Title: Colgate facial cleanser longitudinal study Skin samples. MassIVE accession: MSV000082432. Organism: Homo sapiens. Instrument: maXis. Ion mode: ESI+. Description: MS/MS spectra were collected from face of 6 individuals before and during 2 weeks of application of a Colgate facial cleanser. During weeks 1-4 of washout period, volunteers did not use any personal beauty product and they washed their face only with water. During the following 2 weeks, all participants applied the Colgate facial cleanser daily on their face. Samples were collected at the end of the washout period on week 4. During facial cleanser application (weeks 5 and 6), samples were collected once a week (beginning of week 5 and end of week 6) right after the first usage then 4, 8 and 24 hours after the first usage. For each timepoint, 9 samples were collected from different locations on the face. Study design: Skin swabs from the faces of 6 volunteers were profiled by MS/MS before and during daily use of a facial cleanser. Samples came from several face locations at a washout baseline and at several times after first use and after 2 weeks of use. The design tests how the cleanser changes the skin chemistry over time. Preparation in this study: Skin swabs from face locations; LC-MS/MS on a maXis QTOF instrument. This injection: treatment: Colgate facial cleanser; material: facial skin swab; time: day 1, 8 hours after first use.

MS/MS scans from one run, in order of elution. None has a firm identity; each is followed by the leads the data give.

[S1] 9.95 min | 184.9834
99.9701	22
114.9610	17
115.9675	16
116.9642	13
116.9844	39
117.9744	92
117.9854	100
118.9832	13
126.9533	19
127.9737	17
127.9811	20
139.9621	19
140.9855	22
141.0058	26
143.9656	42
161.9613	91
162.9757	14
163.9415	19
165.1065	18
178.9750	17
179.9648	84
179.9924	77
Likely inorganic or metal-containing ion. This scan alone may not settle the call.

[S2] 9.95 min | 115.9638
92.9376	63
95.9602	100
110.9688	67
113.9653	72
Likely inorganic or metal-containing ion. This scan alone may not settle the call.

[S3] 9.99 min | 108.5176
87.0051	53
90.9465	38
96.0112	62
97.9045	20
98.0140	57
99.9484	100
Likely inorganic or metal-containing ion. This scan alone may not settle the call.

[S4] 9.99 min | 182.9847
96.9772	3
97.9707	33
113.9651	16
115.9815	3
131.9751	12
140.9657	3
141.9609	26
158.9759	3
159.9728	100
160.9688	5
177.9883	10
Likely inorganic or metal-containing ion.

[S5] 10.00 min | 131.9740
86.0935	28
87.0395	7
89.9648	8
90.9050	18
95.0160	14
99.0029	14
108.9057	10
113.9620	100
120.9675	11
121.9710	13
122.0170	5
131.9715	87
Likely inorganic or metal-containing ion.

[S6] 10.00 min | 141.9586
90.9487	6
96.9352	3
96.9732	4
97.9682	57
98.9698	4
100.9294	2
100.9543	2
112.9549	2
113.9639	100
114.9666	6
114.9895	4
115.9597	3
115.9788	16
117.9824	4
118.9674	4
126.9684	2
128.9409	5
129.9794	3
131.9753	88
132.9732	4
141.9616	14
Likely inorganic or metal-containing ion.
